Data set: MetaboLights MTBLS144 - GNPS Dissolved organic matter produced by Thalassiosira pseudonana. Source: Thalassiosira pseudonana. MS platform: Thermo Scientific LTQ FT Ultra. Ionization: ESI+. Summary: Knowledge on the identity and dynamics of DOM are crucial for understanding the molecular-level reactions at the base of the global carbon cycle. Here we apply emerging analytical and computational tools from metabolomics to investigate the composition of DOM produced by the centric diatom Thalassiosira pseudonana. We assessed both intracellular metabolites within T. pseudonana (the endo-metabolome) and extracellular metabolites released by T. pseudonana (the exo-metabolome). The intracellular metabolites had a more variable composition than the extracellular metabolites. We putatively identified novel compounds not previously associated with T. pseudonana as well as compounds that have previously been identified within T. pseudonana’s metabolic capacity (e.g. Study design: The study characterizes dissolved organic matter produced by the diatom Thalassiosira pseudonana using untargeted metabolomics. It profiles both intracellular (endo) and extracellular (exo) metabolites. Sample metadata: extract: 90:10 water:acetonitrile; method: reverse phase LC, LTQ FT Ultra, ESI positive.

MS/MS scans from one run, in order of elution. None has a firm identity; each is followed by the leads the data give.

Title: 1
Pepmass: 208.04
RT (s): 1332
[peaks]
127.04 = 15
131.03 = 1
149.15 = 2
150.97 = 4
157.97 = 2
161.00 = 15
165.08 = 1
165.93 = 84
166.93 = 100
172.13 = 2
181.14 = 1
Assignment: Likely inorganic or metal-containing ion. A better scan would help confirm this. Confidence 0.75.

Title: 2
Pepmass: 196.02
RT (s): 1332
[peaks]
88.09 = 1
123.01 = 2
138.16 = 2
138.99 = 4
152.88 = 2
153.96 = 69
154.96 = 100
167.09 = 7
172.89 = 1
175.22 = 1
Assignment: Likely inorganic or metal-containing ion. Confidence 0.65.

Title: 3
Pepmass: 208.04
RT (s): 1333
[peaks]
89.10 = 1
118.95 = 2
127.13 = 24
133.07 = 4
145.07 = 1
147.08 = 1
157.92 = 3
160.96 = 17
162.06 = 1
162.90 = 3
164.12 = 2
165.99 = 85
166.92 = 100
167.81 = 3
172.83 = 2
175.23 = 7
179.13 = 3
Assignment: Likely inorganic or metal-containing ion. A better scan would help confirm this. Confidence 0.73.

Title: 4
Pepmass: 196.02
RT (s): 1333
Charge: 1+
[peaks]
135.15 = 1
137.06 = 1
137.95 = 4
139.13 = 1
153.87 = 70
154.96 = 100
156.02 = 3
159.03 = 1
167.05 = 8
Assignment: Likely inorganic or metal-containing ion. A better scan would help confirm this. Confidence 0.66.

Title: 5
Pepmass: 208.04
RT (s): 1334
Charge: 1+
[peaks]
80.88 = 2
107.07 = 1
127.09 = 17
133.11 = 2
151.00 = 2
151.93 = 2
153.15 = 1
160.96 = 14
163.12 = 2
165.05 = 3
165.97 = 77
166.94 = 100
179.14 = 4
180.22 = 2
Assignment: Likely inorganic or metal-containing ion. A better scan would help confirm this. Confidence 0.76.

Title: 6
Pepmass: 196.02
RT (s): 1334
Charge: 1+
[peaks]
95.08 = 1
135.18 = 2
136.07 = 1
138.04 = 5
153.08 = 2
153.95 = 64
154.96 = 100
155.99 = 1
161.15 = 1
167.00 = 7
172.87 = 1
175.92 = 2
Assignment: Likely inorganic or metal-containing ion. Confidence 0.65.

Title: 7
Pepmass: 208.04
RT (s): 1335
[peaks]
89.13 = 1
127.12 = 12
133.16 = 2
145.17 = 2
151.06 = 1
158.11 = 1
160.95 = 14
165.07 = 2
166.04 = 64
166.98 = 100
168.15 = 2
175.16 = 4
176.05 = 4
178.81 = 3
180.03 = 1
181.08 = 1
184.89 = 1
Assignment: Likely inorganic or metal-containing ion. A better scan would help confirm this. Confidence 0.74.

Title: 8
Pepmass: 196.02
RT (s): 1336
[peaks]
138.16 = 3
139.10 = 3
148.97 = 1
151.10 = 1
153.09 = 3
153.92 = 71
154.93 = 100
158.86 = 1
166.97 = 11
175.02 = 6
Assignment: Likely inorganic or metal-containing ion. A better scan would help confirm this. Confidence 0.70.

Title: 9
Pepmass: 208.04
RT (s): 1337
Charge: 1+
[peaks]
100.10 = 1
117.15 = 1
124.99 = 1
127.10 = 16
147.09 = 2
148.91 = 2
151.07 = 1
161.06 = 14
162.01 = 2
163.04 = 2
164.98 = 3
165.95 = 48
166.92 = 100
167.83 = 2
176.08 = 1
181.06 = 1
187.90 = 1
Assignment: Likely inorganic or metal-containing ion. A better scan would help confirm this. Confidence 0.61.

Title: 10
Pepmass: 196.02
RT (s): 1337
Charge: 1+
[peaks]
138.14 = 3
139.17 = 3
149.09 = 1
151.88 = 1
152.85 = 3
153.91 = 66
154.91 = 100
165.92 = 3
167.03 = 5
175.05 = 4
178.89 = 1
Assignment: Likely inorganic or metal-containing ion. Confidence 0.65.

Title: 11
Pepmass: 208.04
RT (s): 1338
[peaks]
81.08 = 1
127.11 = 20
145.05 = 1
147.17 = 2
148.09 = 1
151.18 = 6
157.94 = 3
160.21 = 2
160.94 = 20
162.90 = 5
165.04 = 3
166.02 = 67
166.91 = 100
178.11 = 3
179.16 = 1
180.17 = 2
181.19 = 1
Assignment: Likely inorganic or metal-containing ion. A better scan would help confirm this. Confidence 0.53.

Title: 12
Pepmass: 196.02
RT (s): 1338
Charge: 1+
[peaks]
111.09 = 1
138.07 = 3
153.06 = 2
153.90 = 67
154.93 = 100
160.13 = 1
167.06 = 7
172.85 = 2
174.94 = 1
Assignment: Likely inorganic or metal-containing ion. A better scan would help confirm this. Confidence 0.78.

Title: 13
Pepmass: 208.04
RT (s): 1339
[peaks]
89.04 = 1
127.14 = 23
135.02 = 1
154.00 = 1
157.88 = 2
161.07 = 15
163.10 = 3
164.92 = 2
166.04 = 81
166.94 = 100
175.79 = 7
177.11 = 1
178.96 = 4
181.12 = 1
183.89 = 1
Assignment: Likely inorganic or metal-containing ion. A better scan would help confirm this. Confidence 0.74.

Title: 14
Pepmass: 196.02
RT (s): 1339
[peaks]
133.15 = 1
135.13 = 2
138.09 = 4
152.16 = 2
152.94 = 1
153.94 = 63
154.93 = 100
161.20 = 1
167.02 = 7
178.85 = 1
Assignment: Likely inorganic or metal-containing ion. A better scan would help confirm this. Confidence 0.78.

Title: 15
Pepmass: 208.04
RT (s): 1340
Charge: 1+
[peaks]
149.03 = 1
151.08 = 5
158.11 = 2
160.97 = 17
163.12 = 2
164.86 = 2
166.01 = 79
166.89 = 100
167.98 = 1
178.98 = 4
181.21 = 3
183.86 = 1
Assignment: Likely inorganic or metal-containing ion. A better scan would help confirm this. Confidence 0.78.

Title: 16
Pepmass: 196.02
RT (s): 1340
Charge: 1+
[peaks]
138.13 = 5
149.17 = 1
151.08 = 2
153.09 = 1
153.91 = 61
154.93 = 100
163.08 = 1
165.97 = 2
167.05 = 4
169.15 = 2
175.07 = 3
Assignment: Likely inorganic or metal-containing ion. A better scan would help confirm this. Confidence 0.78.

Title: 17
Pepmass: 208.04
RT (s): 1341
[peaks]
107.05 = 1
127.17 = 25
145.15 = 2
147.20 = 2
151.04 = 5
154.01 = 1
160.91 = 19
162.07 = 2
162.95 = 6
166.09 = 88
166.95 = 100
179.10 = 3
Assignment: Likely inorganic or metal-containing ion. A better scan would help confirm this. Confidence 0.75.

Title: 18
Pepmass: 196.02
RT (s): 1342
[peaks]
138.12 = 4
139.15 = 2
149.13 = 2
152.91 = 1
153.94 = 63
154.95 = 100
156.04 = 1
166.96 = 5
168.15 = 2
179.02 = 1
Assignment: Likely inorganic or metal-containing ion. A better scan would help confirm this. Confidence 0.78.

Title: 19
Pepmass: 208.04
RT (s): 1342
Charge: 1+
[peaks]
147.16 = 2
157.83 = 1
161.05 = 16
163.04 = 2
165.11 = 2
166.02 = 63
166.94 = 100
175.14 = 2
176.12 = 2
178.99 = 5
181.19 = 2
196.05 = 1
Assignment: Likely inorganic or metal-containing ion. A better scan would help confirm this. Confidence 0.75.

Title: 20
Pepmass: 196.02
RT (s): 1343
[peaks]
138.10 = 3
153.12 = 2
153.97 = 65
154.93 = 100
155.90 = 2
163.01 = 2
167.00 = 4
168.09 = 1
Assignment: Likely inorganic or metal-containing ion. Confidence 0.80.

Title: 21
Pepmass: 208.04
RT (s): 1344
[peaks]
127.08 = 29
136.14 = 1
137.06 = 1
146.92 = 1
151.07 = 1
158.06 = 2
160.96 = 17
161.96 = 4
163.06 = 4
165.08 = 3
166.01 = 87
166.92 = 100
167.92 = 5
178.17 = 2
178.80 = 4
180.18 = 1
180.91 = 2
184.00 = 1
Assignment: Likely inorganic or metal-containing ion. A better scan would help confirm this. Confidence 0.58.

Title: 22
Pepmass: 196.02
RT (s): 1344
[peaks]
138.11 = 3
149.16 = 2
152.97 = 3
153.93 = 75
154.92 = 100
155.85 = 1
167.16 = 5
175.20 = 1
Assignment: Likely inorganic or metal-containing ion. Confidence 0.80.
